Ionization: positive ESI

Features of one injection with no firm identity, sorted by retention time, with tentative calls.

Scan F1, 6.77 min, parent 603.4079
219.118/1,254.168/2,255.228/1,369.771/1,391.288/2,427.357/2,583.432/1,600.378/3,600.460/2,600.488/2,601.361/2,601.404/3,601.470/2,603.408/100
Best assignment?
Ion formula probably C30H60NaO10+. Another ion of the same compound would help confirm this.

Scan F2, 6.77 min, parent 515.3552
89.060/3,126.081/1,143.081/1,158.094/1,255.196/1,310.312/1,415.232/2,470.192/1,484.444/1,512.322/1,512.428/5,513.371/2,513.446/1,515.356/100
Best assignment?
Ion formula probably C26H52NaO8+. This scan alone may not settle the call.

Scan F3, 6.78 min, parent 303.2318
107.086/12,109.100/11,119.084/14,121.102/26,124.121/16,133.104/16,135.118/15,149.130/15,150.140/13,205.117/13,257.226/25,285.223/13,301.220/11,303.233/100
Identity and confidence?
Ion formula C20H31O2+; adduct and structure open.

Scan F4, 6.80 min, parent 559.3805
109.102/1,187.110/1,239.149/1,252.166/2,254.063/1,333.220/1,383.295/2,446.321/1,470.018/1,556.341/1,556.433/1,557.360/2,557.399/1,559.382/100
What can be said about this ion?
Ion formula probably C28H56NaO9+. This scan alone may not settle the call.

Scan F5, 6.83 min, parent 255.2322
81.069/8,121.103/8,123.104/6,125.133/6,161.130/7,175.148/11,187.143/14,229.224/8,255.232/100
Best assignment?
Ion formula probably C16H31O2+. This scan alone may not settle the call.

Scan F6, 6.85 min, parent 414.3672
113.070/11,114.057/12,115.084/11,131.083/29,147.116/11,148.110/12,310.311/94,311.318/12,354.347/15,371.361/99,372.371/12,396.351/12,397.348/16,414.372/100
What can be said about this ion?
Neutral losses: HNCO to 371.361, C2H4O2 to 354.347. Low-mass fragments fit 147.116 C11H15+, 113.070 C5H9N2O+.

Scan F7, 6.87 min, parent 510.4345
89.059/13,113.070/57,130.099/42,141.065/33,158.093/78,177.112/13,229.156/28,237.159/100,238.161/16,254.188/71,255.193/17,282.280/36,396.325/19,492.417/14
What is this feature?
Low-mass fragments fit 158.093 C6H12N3O2+, 113.070 C5H9N2O+.

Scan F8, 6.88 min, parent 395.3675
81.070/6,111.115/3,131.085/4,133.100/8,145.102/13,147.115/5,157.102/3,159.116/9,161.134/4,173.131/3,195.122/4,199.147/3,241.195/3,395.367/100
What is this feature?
Ion formula C29H47+; adduct and structure open. This scan alone may not settle the call.
Assigned peaks: 395.367 precursor | 241.195 C18H25+ (C11H22 lost) | 159.116 C12H15+ | 157.102 C12H13+ | 145.102 C11H13+ | 131.085 C10H11+ | 81.070 C6H9+

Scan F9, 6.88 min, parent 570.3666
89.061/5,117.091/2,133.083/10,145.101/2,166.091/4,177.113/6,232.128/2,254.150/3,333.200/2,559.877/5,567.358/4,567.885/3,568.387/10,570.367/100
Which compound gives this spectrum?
Low-mass fragments fit 145.101 C11H13+.

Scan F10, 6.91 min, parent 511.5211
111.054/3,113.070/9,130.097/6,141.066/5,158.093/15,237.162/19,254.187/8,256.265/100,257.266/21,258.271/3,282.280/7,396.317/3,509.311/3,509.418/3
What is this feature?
Possibly a dimer of the ion at 256.265. Low-mass fragments fit 130.097 C5H12N3O+, 113.070 C5H9N2O+. Formula candidates: C32H67N2O2+, score 0.31.

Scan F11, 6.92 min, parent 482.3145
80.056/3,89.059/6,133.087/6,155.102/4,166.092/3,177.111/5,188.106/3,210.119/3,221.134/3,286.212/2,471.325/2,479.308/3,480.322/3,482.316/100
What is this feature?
No annotation.

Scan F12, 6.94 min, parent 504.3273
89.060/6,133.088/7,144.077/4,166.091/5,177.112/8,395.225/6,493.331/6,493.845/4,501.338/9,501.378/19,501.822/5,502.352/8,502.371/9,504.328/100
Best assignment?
Low-mass fragments fit 144.077 C5H10N3O2+, 89.060 C4H9O2+. Commonly read as 89.060 (polyethylene glycol unit), though other structures fit.

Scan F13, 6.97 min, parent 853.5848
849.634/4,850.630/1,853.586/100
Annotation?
Ion formula probably C42H86NaO15+. Another ion of the same compound would help confirm this.

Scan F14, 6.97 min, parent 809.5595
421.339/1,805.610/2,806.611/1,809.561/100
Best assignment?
Ion formula probably C40H82NaO14+. Another ion of the same compound would help confirm this.

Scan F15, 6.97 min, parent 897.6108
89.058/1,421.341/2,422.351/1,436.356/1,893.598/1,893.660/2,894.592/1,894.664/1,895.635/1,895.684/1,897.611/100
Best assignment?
Ion formula probably C44H90NaO16+. Another ion of the same compound would help confirm this.

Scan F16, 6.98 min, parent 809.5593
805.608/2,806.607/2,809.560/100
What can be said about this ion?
Ion formula probably C40H82NaO14+. Another ion of the same compound would help confirm this.

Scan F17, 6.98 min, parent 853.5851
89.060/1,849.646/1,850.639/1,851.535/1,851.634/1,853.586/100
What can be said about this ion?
Ion formula probably C42H86NaO15+. Another ion of the same compound would help confirm this.

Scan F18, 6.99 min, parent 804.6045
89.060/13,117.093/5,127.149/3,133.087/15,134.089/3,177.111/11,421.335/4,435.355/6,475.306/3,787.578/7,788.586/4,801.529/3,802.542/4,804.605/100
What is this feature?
Ion formula probably C40H86NO14+. This scan alone may not settle the call.

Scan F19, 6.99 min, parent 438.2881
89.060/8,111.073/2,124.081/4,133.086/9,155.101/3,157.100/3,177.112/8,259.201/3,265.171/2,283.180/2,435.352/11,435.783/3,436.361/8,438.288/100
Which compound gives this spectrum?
Low-mass fragments fit 89.060 C4H9O2+. Commonly read as 89.060 (polyethylene glycol unit), though other structures fit.

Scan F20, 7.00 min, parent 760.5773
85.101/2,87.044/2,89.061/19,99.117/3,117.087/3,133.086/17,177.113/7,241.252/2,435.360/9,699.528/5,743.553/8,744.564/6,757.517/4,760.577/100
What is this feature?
C38H82NO13+; most likely C38H78O13 as [M+NH4]+. No structure assigned.
Assigned peaks: 760.577 precursor | 743.553 C38H79O13+ (NH3 lost) | 699.528 C36H75O12+ (C2H7NO lost) | 99.117 C7H15+ | 89.061 C4H9O2+ | 87.044 C4H7O2+ | 85.101 C6H13+
Candidates for C38H78O13 [M+NH4]+, with the chance of each: 0.16 CCCCCCCCCCCCCCOCCOCCOCCOCCOCCOCCOCCOCCOCCOCCOCCOCCO | 0.84 something else

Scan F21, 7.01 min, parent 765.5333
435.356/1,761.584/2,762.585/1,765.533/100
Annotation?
Ion formula probably C38H78NaO13+. Another ion of the same compound would help confirm this.

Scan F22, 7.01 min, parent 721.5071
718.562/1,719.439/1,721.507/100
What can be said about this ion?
Ion formula C36H74NaO12+; adduct and structure open. Another ion of the same compound would help confirm this.

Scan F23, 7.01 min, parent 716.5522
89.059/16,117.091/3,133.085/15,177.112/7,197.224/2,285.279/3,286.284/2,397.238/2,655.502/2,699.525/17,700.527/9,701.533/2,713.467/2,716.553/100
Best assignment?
Ion formula probably C36H78NO12+. This scan alone may not settle the call.
Assigned peaks: 716.553 precursor | 699.525 C36H75O12+ (NH3 lost) | 655.502 C34H71O11+ (C2H7NO lost) | 285.279 C18H37O2+ | 117.091 C6H13O2+ | 89.059 C4H9O2+
Candidates for C36H74O12 [M+NH4]+, with the chance of each: 0.14 CCCCCCCCCCCCCCOCCOCCOCCOCCOCCOCCOCCOCCOCCOCCOCCO | 0.86 something else

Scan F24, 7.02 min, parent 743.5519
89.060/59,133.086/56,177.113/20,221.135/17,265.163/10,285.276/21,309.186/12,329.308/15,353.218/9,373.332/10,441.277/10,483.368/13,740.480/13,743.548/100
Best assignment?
Low-mass fragments fit 89.060 C4H9O2+. Commonly read as 89.060 (polyethylene glycol unit), though other structures fit.

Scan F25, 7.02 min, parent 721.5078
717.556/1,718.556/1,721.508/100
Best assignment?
Ion formula C36H74NaO12+; adduct and structure open. Another ion of the same compound would help confirm this.

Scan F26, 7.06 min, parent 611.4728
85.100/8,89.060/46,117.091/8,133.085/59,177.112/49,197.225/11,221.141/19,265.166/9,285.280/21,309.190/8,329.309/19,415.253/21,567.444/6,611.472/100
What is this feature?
Likely CCCCCCCCCCCCCCOCCOCCOCCOCCOCCOCCOCCOCCOCCO or a close isomer (C32H66O10, [M+H]+).
Assigned peaks: 611.472 precursor | 415.253 C18H39O10+ (C14H28 lost) | 309.190 C14H29O7+ | 285.280 C18H37O2+ | 265.166 C12H25O6+ | 117.091 C6H13O2+ | 89.060 C4H9O2+
Candidates for C32H66O10 [M+H]+, with the chance of each: 0.72 CCCCCCCCCCCCCCOCCOCCOCCOCCOCCOCCOCCOCCOCCO | 0.28 something else

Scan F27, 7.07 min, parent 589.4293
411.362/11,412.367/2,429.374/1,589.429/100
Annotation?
Ion formula probably C30H62NaO9+. Another ion of the same compound would help confirm this.

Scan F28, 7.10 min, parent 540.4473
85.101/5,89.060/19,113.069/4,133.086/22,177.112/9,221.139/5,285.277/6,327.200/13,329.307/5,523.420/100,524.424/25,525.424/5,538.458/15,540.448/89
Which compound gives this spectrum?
Ion formula probably C28H62NO8+. This scan alone may not settle the call.
Assigned peaks: 540.448 precursor | 523.420 C28H59O8+ (NH3 lost) | 85.101 C6H13+
Candidates for C28H58O8 [M+NH4]+, with the chance of each: 0.24 CCCCCCCCCCCCCCOCCOCCOCCOCCOCCOCCOCCO | 0.76 something else

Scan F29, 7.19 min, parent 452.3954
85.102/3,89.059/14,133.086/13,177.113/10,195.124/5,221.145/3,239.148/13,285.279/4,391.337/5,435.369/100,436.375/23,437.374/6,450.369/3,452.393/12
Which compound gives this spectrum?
Ion formula probably C24H54NO6+. This scan alone may not settle the call.
Assigned peaks: 452.393 precursor | 435.369 C24H51O6+ (NH3 lost)
Candidates for C24H50O6 [M+NH4]+, with the chance of each: 0.25 CCCCCCCCCCCCCCOCCOCCOCCOCCOCCO | 0.75 something else
